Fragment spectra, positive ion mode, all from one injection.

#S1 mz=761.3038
299.1396 100 C17H19N2O3+
475.1716 31 C23H27N2O9+
300.1431 19
476.1752 8
ID: Tentatively Bilirubin glucuronide, C=CC1=C(C)C(=Cc2[nH]c(Cc3[nH]c(C=C4NC(=O)C(C)=C4C=C)c(C)c3CCC(=O)O)c(CCC(=O)OC3OC(C(=O)O)C(O)C(O)C3O)c2C)NC1=O or a related isomer (C39H44N4O12, [M+H]+). Likely class: Tetrapyrroles and derivatives. Estimated probability 0.53. Retention 5.5 min.
Possible structures for C39H44N4O12 [M+H]+ (probability): Bilirubin glucuronide, C=CC1=C(C)C(=Cc2[nH]c(Cc3[nH]c(C=C4NC(=O)C(C)=C4C=C)c(C)c3CCC(=O)O)c(CCC(=O)OC3OC(C(=O)O)C(O)C(O)C3O)c2C)NC1=O, p=0.23 | mono(glucosyluronic acid)bilirubin, C=CC1=C(C)C(=Cc2[nH]c(Cc3[nH]c(C=C4NC(=O)C(C)=C4C=C)c(C)c3CCC(=O)OC3OC(C(=O)O)C(O)C(O)C3O)c(CCC(=O)O)c2C)NC1=O, p=0.21 | C=CC1=C(C)C(=Cc2[nH]c(Cc3[nH]c(C=C4NC(=O)C(C)=C4C=C)c(C)c3CCC(=O)O)c(CCC(=O)OC3C(O)C(O)OC(C(=O)O)C3O)c2C)NC1=O, p=0.03 | C=CC1=C(C)C(=Cc2[nH]c(Cc3[nH]c(C=C4NC(=O)C(C)=C4C=C)c(C)c3CCC(=O)O)c(CCC(=O)OC3C(O)OC(C(=O)O)C(O)C3O)c2C)NC1=O, p=0.03 | something else, p=0.50

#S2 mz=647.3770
471.3483 100 C30H47O4+
472.3510 30
647.3762 17 C34H56NaO10+ (precursor)
151.0755 3
ID: C34H56NaO10+; most likely C34H56O10 as [M+Na]+. No structure assigned. Estimated probability 0.87. Retention 6.4 min.

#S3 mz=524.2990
339.2904 100 C21H39O3+
340.2950 34
155.0093 19 C3H8O5P+
173.0199 16 C3H10O6P+
352.2854 11 C21H38NO3+
184.0747 7 C12H10NO+
353.2896 6
265.2523 6 C18H33O+
88.0379 5
121.1016 4 C9H13+
111.1196 3
98.9857 3
ID: A weak lead: LPS 18:1, C24H46NO9P, [M+H]+. Estimated probability 0.67. Retention 6.5 min.

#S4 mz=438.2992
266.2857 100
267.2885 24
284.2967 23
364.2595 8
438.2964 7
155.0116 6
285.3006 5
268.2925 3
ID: The ion is C21H45NO6P+. A better scan would help confirm this. Retention 6.6 min.

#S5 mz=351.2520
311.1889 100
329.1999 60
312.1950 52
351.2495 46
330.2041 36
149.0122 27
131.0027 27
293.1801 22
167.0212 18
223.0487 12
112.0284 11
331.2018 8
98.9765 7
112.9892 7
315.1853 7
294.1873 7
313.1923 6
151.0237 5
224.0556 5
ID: The ion is C19H36NaO4+. This ion alone may not settle the call. Some main peaks are unassigned, so the spectrum may be mixed. Retention 7.4 min.

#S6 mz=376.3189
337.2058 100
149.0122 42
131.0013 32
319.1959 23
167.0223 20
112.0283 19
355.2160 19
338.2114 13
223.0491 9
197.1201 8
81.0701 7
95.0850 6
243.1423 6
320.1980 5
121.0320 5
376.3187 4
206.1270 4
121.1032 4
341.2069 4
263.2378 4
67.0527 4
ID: Small ions: 95.0850 C7H11+, 81.0701 C6H9+. Retention 7.5 min.

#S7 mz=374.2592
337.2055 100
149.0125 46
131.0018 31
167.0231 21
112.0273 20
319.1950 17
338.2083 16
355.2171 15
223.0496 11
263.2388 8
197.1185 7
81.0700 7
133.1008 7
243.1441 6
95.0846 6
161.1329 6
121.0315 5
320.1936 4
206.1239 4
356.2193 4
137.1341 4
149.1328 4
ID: Small ions: 161.1329 C12H17+, 133.1008 C10H13+, 81.0700 C6H9+. Retention 7.6 min.

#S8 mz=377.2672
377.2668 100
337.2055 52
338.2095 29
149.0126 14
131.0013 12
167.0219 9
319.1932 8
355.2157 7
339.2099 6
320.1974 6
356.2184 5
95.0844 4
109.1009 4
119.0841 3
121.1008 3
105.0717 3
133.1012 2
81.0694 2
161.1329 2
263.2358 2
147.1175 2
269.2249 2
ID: Best ion formula, uncertain: C21H38NaO4+. This ion alone may not settle the call. Some main peaks are unassigned, so the spectrum may be mixed. Retention 7.6 min.

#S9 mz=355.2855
95.0850 100 C7H11+
109.1009 91 C8H13+
263.2366 80 C18H31O+
81.0696 80 C6H9+
245.2255 66 C18H29+
123.1168 51 C9H15+
133.1003 50 C10H13+
121.1013 43 C9H13+
147.1163 41 C11H15+
161.1325 40 C12H17+
137.1310 35
107.0853 35 C8H11+
119.0853 34 C9H11+
175.1478 31 C13H19+
135.1158 30 C10H15+
163.1475 28 C12H19+
149.1324 28 C11H17+
105.0698 27 C8H9+
93.0689 25 C7H9+
337.2748 23 C21H37O3+
151.1487 18 C11H19+
67.0534 18 C5H7+
ID: C21H39O4+; most likely C21H38O4 as [M+H]+. No structure assigned. Estimated probability 0.95. Retention 7.7 min.

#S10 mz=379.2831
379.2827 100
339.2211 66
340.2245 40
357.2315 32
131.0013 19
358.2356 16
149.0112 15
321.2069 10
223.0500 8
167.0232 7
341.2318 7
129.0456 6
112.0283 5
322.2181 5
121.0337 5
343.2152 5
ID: Best ion formula, uncertain: C21H40NaO4+. This ion alone may not settle the call. Some main peaks are unassigned, so the spectrum may be mixed. Retention 8.1 min.

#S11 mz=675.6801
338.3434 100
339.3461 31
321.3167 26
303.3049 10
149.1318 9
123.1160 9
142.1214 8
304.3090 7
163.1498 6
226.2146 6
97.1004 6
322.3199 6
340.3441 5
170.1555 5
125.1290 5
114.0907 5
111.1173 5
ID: The ion is C44H87N2O2+. A better scan would help confirm this. Retention 9.2 min.

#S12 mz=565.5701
310.3112 100 C20H40NO+
282.2796 76 C18H36NO+
327.3381 28 C20H43N2O+
283.2831 25
299.3045 24 C18H39N2O+
311.3128 20
309.3307 14
565.5620 10 C36H73N2O2+ (precursor)
281.2977 8
312.3127 6
300.3128 6
328.3512 5
ID: [M+H]+ of C36H72N2O2; probably N-[2-(hexadecanoylamino)ethyl]octadecanamide, CCCCCCCCCCCCCCCCCC(=O)NCCNC(=O)CCCCCCCCCCCCCCC or a near isomer. Likely class: Fatty Acyls. Estimated probability 0.73. Retention 9.5 min.
Possible structures for C36H72N2O2 [M+H]+ (probability): N-[2-(hexadecanoylamino)ethyl]octadecanamide, CCCCCCCCCCCCCCCCCC(=O)NCCNC(=O)CCCCCCCCCCCCCCC, p=0.73 | something else, p=0.27

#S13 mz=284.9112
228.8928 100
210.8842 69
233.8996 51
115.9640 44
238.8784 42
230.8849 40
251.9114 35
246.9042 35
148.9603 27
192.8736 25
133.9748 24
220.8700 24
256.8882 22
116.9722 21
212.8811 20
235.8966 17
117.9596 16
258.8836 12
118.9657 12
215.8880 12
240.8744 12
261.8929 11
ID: Likely inorganic or metal-containing ion. Estimated probability 0.80. Retention 10.4 min.

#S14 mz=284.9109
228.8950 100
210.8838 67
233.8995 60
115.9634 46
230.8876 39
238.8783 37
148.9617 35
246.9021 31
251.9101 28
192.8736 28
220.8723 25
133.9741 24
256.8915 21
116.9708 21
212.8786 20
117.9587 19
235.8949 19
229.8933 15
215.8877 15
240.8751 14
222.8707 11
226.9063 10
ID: Likely inorganic or metal-containing ion. Estimated probability 0.80. Retention 10.9 min.

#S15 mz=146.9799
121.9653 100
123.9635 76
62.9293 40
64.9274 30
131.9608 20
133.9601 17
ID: Likely inorganic or metal-containing ion. Estimated probability 0.80. Retention 12.1 min.

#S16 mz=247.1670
124.0866 100 C6H10N3+
148.0871 24 C8H10N3+
107.0604 10 C6H7N2+
125.0894 7
165.1145 7
ID: Best ion formula, uncertain: C12H19N6+. Estimated probability 0.74. Retention 12.1 min.

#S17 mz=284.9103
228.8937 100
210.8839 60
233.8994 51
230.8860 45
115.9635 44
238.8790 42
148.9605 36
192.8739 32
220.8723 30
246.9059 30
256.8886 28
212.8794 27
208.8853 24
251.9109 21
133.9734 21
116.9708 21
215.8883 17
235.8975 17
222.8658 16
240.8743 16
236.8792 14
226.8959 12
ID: Likely inorganic or metal-containing ion. Estimated probability 0.80. Retention 12.2 min.

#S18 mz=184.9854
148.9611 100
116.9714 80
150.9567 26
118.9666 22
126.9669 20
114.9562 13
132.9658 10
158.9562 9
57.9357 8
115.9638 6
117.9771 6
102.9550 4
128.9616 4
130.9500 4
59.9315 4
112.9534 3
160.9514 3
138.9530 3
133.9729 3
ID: Likely inorganic or metal-containing ion. Estimated probability 0.80. Retention 12.2 min.

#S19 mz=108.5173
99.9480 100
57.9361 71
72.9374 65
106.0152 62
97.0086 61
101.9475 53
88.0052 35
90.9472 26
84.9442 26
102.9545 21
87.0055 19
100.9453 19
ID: Likely inorganic or metal-containing ion. A better scan would help confirm this. Estimated probability 0.78. Retention 12.2 min.

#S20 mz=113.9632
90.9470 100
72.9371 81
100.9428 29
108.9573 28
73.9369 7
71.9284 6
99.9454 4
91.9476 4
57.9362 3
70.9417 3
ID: Likely inorganic or metal-containing ion. Estimated probability 0.80. Retention 12.3 min.

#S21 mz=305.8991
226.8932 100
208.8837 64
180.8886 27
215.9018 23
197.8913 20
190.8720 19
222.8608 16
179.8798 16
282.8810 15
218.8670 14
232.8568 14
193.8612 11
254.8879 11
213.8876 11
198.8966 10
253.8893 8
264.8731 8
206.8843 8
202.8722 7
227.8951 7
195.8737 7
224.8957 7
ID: Likely inorganic or metal-containing ion. Estimated probability 0.80. Retention 12.3 min.

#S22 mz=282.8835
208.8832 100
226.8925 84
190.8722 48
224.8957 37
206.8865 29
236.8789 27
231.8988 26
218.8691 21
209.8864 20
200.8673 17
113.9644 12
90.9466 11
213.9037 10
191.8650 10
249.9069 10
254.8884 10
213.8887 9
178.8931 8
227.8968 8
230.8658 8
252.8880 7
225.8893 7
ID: Likely inorganic or metal-containing ion. Estimated probability 0.80. Retention 12.3 min.

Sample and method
Sample origin: Mus musculus
MS platform: impact
Method: C18 RP-UHPLC, Bruker Maxis Impact, positive mode LC-MS/MS
